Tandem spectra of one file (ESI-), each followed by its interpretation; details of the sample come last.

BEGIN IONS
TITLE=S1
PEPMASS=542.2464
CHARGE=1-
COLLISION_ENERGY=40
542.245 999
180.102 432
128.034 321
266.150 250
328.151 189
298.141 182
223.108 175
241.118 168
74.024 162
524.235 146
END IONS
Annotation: Losses from the precursor: H2O to 524.235. Fragments with one fitting formula: 128.034 C5H6NO3-, 74.024 C2H4NO2-. Commonly read as 74.024 (glycinate), though other structures fit. No confident formula. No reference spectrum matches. Observed at 3.6 min.

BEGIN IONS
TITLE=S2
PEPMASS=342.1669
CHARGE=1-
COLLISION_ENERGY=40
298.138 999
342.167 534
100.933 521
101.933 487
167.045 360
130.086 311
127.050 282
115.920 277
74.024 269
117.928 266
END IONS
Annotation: Fragments with one fitting formula: 74.024 C2H4NO2-. Commonly read as 74.024 (glycinate), though other structures fit. No confident formula. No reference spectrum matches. Observed at 3.6 min.

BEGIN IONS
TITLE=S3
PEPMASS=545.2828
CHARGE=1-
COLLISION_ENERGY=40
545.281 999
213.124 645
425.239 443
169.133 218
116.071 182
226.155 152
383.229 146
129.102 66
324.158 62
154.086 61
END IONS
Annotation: C24H41N4O10-; most likely C24H42N4O10 as [M-H]-. No structure assigned. Observed at 3.6 min.
Peak formulas, by exact mass: 545.281 C24H41N4O10- (precursor); 425.239 C20H33N4O6-; 213.124 C10H17N2O3-; 169.133 C9H17N2O-; 154.086 C8H12NO2-; 129.102 C6H13N2O-; 116.071 C5H10NO2-

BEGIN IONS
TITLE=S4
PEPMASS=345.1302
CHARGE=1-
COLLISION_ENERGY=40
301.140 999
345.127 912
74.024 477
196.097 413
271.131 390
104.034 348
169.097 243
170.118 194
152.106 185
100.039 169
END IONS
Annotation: Losses from the precursor: CO2 to 301.140, C6H8O6 to 169.097. Formula candidates: C14H21N2O8- (score 0.63, explains 93%); C15H25N2O3S2- (score 0.15, explains 100%). Top candidate: [M-H]- of C14H22N2O8. Assuming C14H21N2O8-: peaks explained: 301.140 C13H21N2O6-, 196.097 C10H14NO3-, 170.118 C9H16NO2-, 169.097 C8H13N2O2-, 152.106 C9H14NO-, 104.034 C3H6NO3-, 100.039 C4H6NO2-, 74.024 C2H4NO2-. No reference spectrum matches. Observed at 3.7 min.

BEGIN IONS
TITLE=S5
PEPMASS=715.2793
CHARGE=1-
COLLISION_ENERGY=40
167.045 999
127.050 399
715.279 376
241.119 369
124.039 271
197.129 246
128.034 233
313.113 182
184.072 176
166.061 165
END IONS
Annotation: Fragments with one fitting formula: 128.034 C5H6NO3-. No confident formula. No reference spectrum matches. Observed at 3.7 min.

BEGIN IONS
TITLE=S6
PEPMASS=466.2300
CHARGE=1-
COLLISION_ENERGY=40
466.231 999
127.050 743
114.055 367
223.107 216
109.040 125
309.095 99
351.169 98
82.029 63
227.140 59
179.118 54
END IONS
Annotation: Ion formula probably C21H32N5O7-. Observed at 3.7 min.
Peak formulas, by exact mass: 466.231 C21H32N5O7- (precursor); 309.095 C15H17O7-; 227.140 C11H19N2O3-; 223.107 C11H15N2O3-; 179.118 C10H15N2O-; 127.050 C5H7N2O2-; 114.055 C5H8NO2-; 109.040 C5H5N2O-; 82.029 C4H4NO-

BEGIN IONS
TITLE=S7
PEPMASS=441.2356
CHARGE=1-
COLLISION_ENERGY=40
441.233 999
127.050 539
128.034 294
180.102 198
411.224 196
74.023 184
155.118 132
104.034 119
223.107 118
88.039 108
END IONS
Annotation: Losses from the precursor: CH2O to 411.224. Fragments with one fitting formula: 128.034 C5H6NO3-, 104.034 C3H6NO3-, 88.039 C3H6NO2-, 74.023 C2H4NO2-. Commonly read as 74.023 (glycinate), though other structures fit. Formula candidates: C20H33N4O7- (score 0.20, explains 90%). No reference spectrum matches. Observed at 4.2 min.

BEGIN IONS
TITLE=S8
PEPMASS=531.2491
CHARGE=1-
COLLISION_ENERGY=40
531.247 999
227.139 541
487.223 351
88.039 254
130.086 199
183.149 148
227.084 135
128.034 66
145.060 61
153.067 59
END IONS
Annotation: Fragments with one fitting formula: 128.034 C5H6NO3-, 88.039 C3H6NO2-. Formula candidates: C31H35N2O6- (score 0.13, explains 91%); C19H39N4O13- (score 0.08, explains 96%). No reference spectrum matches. Observed at 4.2 min.

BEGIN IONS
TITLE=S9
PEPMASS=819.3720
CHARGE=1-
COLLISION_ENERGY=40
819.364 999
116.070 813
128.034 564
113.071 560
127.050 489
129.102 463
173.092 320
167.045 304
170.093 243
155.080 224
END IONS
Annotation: Fragments with one fitting formula: 128.034 C5H6NO3-, 116.070 C5H10NO2-, 113.071 C5H9N2O-. No confident formula. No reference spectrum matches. Observed at 4.2 min.

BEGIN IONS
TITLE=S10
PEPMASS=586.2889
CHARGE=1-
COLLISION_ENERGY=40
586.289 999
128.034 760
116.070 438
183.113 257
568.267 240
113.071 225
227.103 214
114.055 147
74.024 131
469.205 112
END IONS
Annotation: Fragments with one fitting formula: 128.034 C5H6NO3-, 116.070 C5H10NO2-, 114.055 C5H8NO2-, 74.024 C2H4NO2-. Commonly read as 74.024 (glycinate), though other structures fit. No confident formula. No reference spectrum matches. Observed at 4.4 min.

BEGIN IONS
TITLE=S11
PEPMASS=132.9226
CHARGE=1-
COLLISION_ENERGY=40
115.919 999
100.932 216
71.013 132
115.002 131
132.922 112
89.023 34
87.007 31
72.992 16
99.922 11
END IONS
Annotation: No confident formula. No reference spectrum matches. Observed at 4.4 min.

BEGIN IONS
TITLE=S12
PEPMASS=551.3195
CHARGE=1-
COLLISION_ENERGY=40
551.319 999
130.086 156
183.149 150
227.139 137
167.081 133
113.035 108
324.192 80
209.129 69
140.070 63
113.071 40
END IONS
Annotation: C26H43N6O7-; most likely C26H44N6O7 as [M-H]-. No structure assigned. Observed at 4.4 min.
Peak formulas, by exact mass: 551.319 C26H43N6O7- (precursor); 227.139 C11H19N2O3-; 209.129 C11H17N2O2-; 183.149 C10H19N2O-; 167.081 C8H11N2O2-; 140.070 C7H10NO2-; 130.086 C6H12NO2-; 113.071 C5H9N2O-; 113.035 C4H5N2O2-

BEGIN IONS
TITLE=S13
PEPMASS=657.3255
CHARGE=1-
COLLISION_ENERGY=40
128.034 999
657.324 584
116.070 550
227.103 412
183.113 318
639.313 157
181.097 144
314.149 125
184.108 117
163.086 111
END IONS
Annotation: C32H45N6O9-; most likely C32H46N6O9 as [M-H]-. No structure assigned. Observed at 4.4 min.
Candidates for C32H46N6O9 [M-H]-, with the chance of each: CC(N)C(=O)N1CCCC1C(=O)NC(Cc1ccccc1)C(=O)N1CCCC1C(=O)NC(CCC(=O)O)C(=O)NC(C(=O)O)C(C)C (in silico) (0.15); something else (0.85)
Peak formulas, by exact mass: 657.324 C32H45N6O9- (precursor); 639.313 C32H43N6O8-; 314.149 C17H20N3O3-; 184.108 C8H14N3O2-; 183.113 C9H15N2O2-; 181.097 C9H13N2O2-; 163.086 C9H11N2O-; 128.034 C5H6NO3-; 116.070 C5H10NO2-

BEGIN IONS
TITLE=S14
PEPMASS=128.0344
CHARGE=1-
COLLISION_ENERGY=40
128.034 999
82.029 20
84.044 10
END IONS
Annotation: Ion formula C5H6NO3-; adduct and structure open. Class: Carboxylic acids and derivatives. Possibly formed in the source. Observed at 4.5 min.
Peak formulas, by exact mass: 128.034 C5H6NO3- (precursor); 84.044 C4H6NO-; 82.029 C4H4NO-

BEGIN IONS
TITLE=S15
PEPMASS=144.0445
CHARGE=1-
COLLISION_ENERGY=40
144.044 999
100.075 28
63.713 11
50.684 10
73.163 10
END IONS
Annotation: Ion formula probably C9H6NO-. This scan alone may not settle the call. Observed at 4.9 min.

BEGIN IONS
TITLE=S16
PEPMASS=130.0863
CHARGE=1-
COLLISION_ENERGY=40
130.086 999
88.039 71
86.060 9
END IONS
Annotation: Ion formula C6H12NO2-; adduct and structure open. Class: Carboxylic acids and derivatives. Observed at 5.1 min.
Peak formulas, by exact mass: 130.086 C6H12NO2- (precursor); 88.039 C3H6NO2-; 86.060 C4H8NO-

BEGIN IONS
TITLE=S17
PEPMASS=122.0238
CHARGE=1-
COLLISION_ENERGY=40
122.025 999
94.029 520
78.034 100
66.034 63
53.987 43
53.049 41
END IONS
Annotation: Losses from the precursor: CO to 94.029, CO2 to 78.034. Formula candidates: C6H4NO2- (score 0.86, explains 76%). Top candidate: [M-H]- of C6H5NO2. Assuming C6H4NO2-: peaks explained: 94.029 C5H4NO-, 78.034 C5H4N-, 66.034 C4H4N-. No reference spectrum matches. Observed at 5.1 min.

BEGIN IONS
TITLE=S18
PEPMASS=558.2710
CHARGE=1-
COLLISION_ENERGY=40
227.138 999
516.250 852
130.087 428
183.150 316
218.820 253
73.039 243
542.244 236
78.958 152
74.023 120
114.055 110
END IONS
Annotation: Fragments with one fitting formula: 74.023 C2H4NO2-, 73.039 C2H5N2O-. No confident formula. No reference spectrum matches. Observed at 5.1 min.

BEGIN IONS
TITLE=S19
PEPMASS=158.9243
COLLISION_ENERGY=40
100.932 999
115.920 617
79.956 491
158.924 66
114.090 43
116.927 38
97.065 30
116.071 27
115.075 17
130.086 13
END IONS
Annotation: Likely inorganic or metal-containing ion. The spectrum may be mixed. Observed at 5.2 min.

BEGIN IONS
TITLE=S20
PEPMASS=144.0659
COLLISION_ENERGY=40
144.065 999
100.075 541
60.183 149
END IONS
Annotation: Tentatively 4-acetamidobutanoate, CC(=O)NCCCC(=O)O (C6H11NO3, [M-H]-). Class: Carboxylic acids and derivatives. This scan alone may not settle the call. The spectrum may be mixed. Observed at 5.2 min.
Candidates for C6H11NO3 [M-H]-, with the chance of each: 4-acetamidobutanoate, CC(=O)NCCCC(=O)O (0.50); 2-acetamidobutanoic acid, CCC(NC(C)=O)C(=O)O (0.15); something else (0.35)
Peak formulas, by exact mass: 144.065 C6H10NO3- (precursor); 100.075 C5H10NO-

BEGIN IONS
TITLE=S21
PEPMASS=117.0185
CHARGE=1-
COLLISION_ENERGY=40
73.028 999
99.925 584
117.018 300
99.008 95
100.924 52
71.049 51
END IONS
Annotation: Tentatively Succinic acid, O=C(O)CCC(=O)O (C4H6O4, [M-H]-). The spectrum may be mixed. Observed at 5.2 min.
Candidates for C4H6O4 [M-H]-, with the chance of each: Succinic acid, O=C(O)CCC(=O)O (0.65); something else (0.35)
Peak formulas, by exact mass: 117.018 C4H5O4- (precursor); 99.008 C4H3O3-; 73.028 C3H5O2-

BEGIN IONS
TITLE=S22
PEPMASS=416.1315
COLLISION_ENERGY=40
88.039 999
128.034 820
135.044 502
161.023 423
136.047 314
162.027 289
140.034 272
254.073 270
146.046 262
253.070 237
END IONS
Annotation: C16H22N3O10-; most likely C16H23N3O10 as [M-H]-. No structure assigned. This scan alone may not settle the call. The spectrum may be mixed. Observed at 5.2 min.
Peak formulas, by exact mass: 253.070 C12H13O6-; 161.023 C9H5O3-; 146.046 C5H8NO4-; 140.034 C6H6NO3-; 135.044 C8H7O2-; 128.034 C5H6NO3-; 88.039 C3H6NO2-

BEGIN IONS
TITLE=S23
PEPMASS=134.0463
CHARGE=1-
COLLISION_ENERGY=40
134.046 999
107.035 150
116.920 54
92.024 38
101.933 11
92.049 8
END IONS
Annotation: Ion formula C5H4N5-; adduct and structure open. This scan alone may not settle the call. Observed at 5.2 min.
Peak formulas, by exact mass: 134.046 C5H4N5- (precursor); 107.035 C4H3N4-; 92.024 C4H2N3-

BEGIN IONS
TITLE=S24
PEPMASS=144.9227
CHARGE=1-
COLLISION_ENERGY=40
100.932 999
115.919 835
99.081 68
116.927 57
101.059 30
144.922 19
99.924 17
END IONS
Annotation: Likely inorganic or metal-containing ion. Observed at 5.7 min.

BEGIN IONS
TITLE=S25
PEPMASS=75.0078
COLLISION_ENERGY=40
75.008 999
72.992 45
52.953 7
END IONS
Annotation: Ion formula probably C2H3O3-. Observed at 5.7 min.

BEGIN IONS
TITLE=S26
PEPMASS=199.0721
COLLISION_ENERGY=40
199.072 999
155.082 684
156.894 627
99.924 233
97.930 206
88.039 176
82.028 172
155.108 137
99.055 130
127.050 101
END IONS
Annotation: Losses from the precursor: CO2 to 155.082. Fragments with one fitting formula: 99.055 C4H7N2O-, 88.039 C3H6NO2-. No confident formula. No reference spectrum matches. Observed at 5.9 min.

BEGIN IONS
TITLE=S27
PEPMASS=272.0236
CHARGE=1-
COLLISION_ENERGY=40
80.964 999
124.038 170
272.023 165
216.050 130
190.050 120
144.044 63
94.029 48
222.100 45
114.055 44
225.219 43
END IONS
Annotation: Formula candidates: C10H10NO6S- (score 0.87, explains 83%). Assuming C10H10NO6S-: fragments: 190.050 C10H8NO3-, 144.044 C9H6NO-, 124.038 C6H6NO2-, 94.029 C5H4NO-, 80.964 HO3S-. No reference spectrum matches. Observed at 6.0 min.

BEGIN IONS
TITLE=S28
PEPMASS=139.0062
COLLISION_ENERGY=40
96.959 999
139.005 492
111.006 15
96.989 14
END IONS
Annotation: C3H7O4S-; most likely C3H8O4S as [M-H]-. No structure assigned. Observed at 6.5 min.
Peak formulas, by exact mass: 139.005 C3H7O4S- (precursor); 96.959 HO4S-

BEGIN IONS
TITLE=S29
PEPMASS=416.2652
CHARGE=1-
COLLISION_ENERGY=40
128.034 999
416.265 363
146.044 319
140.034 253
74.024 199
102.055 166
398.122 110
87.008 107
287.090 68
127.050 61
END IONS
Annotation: Ion formula probably C21H38NO7-. The spectrum may be mixed. Observed at 6.5 min.
Peak formulas, by exact mass: 416.265 C21H38NO7- (precursor); 146.044 C5H8NO4-; 140.034 C6H6NO3-; 128.034 C5H6NO3-; 102.055 C4H8NO2-; 87.008 C3H3O3-; 74.024 C2H4NO2-

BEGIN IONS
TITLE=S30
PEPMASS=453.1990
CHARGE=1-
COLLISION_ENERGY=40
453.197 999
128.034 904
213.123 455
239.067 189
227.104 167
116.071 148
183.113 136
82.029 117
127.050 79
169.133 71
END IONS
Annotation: Reads as magnesium adduct ion (MgC18H36NO8Cl-). Observed at 6.5 min.
